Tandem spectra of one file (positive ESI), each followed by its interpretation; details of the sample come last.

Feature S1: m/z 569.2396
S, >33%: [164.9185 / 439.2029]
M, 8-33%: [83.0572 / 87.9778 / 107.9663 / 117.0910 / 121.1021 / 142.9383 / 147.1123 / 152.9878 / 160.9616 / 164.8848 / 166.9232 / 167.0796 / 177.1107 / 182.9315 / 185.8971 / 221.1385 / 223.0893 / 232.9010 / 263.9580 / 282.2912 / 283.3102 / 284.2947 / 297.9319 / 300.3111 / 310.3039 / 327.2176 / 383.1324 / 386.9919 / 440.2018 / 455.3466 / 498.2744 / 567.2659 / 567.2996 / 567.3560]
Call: Small ions: 147.1123 C6H15N2O2+, 121.1021 C9H13+. Retention 10.4 min.

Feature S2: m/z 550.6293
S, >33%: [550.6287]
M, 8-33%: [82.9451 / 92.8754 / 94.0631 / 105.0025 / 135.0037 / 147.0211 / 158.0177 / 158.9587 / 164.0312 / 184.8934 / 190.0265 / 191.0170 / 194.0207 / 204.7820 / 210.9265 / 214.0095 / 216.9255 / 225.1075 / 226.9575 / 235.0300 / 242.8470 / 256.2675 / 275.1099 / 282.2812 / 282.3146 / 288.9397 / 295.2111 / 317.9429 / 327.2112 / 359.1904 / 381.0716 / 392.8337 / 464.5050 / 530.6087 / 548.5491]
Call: Best ion formula, uncertain: C38H80N+. A better scan would help confirm this. Much of the strong signal is not assigned to this ion. Retention 11.5 min.

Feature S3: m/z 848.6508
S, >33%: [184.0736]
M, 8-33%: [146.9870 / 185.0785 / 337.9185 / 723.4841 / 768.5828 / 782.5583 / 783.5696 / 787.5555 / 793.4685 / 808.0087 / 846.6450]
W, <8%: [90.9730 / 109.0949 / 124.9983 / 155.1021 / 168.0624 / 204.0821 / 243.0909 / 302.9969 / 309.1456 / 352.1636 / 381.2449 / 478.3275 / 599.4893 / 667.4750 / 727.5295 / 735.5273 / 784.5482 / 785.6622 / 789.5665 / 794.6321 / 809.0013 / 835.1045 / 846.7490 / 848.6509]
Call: Likely the lipid PC O-42:6 (C50H90NO7P, [M+H]+). Estimated probability 0.74. Retention 8.8 min.
Peaks: 204.0821 C15H10N+ | 309.1456 C13H26O6P+ | 478.3275 C24H49NO6P+ | 735.5273 C43H76O7P+ | 848.6509 C50H91NO7P+ (precursor)

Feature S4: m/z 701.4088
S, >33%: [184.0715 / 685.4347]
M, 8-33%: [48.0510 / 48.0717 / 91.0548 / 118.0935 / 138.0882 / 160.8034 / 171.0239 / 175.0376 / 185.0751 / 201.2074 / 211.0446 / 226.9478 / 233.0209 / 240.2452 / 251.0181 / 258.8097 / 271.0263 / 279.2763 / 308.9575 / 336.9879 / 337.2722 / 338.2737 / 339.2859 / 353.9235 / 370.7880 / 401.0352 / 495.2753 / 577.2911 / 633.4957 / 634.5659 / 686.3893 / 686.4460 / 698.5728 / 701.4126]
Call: Small ions: 91.0548 C7H7+. Retention 12.7 min.

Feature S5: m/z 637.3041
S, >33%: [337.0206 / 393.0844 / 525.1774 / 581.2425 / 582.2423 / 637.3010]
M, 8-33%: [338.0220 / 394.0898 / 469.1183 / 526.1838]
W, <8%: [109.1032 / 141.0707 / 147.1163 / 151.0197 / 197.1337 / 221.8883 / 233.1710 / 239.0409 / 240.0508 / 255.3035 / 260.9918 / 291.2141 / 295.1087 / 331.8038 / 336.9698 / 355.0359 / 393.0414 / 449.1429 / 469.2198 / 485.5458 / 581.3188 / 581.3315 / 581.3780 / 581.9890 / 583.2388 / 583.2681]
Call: Best ion formula, uncertain: C33H51O8P2+. Estimated probability 0.58. Retention 8.6 min.
Candidates for C33H50O8P2 [M+H]+, with the chance of each: CC(C)(C)c1ccc(OP2(=O)OCC3(CO2)COP(=O)(Oc2ccc(C(C)(C)C)cc2C(C)(C)C)OC3)c(C(C)(C)C)c1 47% | other 53%
Peaks: 141.0707 C11H9+ | 147.1163 C11H15+ | 260.9918 C5H11O8P2+ | 393.0844 C15H23O8P2+ | 469.1183 C21H27O8P2+ | 525.1774 C25H35O8P2+ | 581.2425 C29H43O8P2+ loss of C4H8 | 581.3188 C31H51O6P2+ loss of C2O2 | 637.3010 C33H51O8P2+ (precursor)

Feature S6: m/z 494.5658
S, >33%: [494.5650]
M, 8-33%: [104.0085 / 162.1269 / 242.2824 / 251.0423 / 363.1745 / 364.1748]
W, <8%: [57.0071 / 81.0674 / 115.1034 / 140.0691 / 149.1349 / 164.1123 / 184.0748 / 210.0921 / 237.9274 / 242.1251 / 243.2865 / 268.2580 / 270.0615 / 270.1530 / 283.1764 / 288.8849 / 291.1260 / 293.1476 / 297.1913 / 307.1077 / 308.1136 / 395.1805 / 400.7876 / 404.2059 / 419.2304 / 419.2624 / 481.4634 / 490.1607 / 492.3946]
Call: Best ion formula, uncertain: C34H72N+. Retention 8.6 min.

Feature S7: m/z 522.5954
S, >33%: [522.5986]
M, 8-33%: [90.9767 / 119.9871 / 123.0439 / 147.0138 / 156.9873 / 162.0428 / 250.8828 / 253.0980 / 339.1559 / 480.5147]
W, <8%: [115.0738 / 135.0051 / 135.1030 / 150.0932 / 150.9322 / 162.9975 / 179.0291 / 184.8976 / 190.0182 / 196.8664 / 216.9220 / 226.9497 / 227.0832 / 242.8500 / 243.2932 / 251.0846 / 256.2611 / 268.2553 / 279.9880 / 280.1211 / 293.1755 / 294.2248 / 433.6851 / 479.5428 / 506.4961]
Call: Best ion formula, uncertain: C36H76N+. Retention 12.0 min.

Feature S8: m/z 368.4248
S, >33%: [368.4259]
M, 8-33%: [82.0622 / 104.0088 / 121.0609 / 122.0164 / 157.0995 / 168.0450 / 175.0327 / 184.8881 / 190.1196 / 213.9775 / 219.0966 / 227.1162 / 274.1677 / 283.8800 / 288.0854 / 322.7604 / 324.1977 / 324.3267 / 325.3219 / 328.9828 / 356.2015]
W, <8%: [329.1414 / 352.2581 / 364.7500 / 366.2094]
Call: Best ion formula, uncertain: C25H54N+. Much of the strong signal is not assigned to this ion. Retention 11.4 min.

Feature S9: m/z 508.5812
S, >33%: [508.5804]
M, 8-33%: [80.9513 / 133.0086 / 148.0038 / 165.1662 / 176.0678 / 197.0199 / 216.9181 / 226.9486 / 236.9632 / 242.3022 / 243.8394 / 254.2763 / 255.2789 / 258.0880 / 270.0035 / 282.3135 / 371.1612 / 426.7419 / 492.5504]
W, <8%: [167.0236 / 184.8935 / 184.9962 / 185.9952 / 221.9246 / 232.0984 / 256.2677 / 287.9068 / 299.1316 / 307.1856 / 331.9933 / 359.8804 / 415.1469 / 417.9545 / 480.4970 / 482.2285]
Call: Best ion formula, uncertain: C35H74N+. Retention 11.7 min.

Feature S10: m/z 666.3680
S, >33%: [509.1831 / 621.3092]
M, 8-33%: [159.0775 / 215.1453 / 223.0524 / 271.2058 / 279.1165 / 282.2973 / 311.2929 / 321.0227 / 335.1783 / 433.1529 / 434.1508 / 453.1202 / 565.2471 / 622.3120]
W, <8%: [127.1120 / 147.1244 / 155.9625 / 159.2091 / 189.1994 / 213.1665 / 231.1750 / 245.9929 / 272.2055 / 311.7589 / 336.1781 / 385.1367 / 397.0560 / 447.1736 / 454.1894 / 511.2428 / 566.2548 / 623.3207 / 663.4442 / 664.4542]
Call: Losses from the precursor: C2H7N to 621.3092. Small ions: 147.1244 C5H15N4O+. Retention 9.7 min.

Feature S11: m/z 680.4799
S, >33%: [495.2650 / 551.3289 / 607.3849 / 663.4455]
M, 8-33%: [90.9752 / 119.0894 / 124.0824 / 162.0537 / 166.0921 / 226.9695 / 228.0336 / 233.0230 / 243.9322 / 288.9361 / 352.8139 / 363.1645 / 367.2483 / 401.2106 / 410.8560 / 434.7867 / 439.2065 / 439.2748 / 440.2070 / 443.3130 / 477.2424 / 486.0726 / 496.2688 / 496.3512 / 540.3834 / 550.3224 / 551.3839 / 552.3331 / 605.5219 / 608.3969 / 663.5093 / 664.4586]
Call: Best ion formula, uncertain: C42H67NO4P+. Retention 12.5 min.

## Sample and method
Species: Homo sapiens
Acquired on: maXis
Preparation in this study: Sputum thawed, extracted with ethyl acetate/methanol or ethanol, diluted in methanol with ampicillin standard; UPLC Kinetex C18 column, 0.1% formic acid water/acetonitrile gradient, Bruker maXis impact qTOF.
Study design: Cross-sectional and some longitudinal sputum samples from adult patients were profiled by untargeted LC-MS/MS to relate sputum metabolome to disease severity and microbiome. Samples were extracted with ethyl acetate/methanol and with ethanol.
Method: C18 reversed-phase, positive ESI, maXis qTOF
Material: sputum
Study: Cross Sectional CF Sputum Samples
Tags: cystic fibrosis, sputum
